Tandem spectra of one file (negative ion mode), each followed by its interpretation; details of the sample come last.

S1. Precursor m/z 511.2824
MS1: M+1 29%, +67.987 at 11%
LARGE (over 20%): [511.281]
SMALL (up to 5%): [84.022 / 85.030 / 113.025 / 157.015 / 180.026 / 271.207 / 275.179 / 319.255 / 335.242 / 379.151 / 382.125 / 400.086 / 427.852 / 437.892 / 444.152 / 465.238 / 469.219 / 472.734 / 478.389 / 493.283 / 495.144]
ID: Formula: undetermined. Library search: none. RT 7.0 min. CE 15.

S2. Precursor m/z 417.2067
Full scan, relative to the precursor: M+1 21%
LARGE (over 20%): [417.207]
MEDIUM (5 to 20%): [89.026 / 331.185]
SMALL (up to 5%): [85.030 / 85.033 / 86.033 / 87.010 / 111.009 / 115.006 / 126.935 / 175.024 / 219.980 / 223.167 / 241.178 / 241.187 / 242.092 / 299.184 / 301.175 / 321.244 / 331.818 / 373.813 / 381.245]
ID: Formula: undetermined. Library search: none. RT 7.1 min. CE 15.

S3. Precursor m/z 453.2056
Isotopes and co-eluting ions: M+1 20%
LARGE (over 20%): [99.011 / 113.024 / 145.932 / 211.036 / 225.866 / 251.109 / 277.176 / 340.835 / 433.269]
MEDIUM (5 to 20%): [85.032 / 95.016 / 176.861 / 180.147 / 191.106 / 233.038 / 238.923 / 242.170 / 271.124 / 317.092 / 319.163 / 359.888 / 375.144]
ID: Mass differences fit C6H8O6 to 277.176. Formula: undetermined. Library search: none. RT 7.5 min. CE 15.

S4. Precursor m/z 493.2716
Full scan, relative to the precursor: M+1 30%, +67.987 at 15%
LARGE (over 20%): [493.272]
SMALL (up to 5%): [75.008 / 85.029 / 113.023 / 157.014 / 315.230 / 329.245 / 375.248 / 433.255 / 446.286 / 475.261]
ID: Mass differences fit H2O to 475.261. Formula candidates: C26H41N2O5S-, score 0.16. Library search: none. RT 7.4 min. CE 15.

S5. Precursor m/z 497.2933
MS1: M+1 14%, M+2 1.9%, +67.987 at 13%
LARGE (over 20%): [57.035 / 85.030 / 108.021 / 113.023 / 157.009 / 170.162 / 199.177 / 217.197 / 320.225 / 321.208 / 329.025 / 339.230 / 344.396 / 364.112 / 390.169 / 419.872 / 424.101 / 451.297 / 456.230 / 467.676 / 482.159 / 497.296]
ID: Ion formula probably C27H43O8-. What was isolated is the M+2 isotope of that ion. RT 7.3 min. CE 15.

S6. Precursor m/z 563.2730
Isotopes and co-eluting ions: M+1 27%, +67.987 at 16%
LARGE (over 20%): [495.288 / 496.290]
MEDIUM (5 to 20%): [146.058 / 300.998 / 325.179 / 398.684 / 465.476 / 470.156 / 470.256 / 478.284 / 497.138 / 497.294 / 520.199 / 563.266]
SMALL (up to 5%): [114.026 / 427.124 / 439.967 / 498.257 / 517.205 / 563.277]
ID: Formula candidates: C33H40FN2O3S-, score 0.38. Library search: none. RT 7.3 min. CE 15.

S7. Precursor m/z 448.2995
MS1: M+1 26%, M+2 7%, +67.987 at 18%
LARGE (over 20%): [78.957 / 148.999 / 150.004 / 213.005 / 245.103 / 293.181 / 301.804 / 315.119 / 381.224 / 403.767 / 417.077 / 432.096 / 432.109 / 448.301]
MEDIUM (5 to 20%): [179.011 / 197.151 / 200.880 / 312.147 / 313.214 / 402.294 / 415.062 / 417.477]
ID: Mass differences fit CH2O2 to 402.294. Formula: undetermined. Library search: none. RT 7.7 min. CE 15.

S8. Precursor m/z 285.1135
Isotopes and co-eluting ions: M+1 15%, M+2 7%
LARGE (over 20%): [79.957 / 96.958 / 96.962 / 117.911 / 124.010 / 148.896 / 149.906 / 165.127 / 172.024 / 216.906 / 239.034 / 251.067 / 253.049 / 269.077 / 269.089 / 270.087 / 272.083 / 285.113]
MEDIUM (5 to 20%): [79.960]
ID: Ion formula probably C17H17O4-. A better scan would help confirm this. Much of the strong signal is not assigned to this ion. RT 8.3 min. CE 15.

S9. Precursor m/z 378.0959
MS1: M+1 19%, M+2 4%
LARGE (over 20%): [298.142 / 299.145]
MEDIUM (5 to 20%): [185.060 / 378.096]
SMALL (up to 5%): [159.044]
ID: Mass differences fit SO3 to 298.142. Formula candidates: C13H20N3O8S-, score 0.17. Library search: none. RT 7.2 min. CE 15.

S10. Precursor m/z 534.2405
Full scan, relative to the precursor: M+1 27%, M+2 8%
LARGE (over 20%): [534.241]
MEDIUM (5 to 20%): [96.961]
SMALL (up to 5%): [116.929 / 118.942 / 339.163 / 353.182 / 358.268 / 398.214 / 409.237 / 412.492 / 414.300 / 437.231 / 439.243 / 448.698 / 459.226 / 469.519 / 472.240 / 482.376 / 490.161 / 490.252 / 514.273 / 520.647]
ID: Mass differences fit CO2 to 490.252. Formula candidates: C24H42NO8P2-, score 0.17. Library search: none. RT 7.6 min. CE 15.

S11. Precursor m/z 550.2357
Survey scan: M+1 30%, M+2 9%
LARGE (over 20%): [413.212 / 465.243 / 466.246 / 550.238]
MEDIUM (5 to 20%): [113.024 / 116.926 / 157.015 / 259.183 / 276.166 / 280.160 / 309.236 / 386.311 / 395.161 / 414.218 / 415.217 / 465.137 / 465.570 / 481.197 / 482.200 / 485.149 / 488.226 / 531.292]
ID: Formula: undetermined. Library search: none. RT 7.1 min. CE 15.

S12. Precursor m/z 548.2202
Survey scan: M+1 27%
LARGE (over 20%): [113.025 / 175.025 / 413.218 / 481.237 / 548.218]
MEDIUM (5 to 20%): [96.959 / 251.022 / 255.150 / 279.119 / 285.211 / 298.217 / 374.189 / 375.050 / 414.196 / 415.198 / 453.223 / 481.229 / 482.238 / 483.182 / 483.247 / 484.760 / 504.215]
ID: Formula: undetermined. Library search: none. RT 6.8 min. CE 15.

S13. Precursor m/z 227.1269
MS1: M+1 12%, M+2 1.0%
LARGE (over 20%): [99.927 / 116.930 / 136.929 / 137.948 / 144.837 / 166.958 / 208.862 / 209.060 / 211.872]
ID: Ion formula C12H19O4-; adduct and structure open. A better scan would help confirm this. Much of the strong signal is not assigned to this ion. RT 7.6 min. CE 15.

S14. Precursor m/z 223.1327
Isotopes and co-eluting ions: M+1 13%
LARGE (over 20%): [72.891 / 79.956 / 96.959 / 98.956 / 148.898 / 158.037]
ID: Ion formula C13H19O3-; adduct and structure open. A better scan would help confirm this. Much of the strong signal is not assigned to this ion. RT 7.8 min. CE 15.

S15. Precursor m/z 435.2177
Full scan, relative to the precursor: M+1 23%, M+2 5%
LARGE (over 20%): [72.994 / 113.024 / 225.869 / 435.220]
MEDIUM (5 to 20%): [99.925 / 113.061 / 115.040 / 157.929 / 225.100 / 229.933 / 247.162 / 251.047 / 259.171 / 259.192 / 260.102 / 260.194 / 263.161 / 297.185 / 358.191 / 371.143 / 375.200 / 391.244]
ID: Formula: undetermined. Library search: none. RT 6.8 min. CE 15.

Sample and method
Acquired on: Waters SYNAPT G2-S
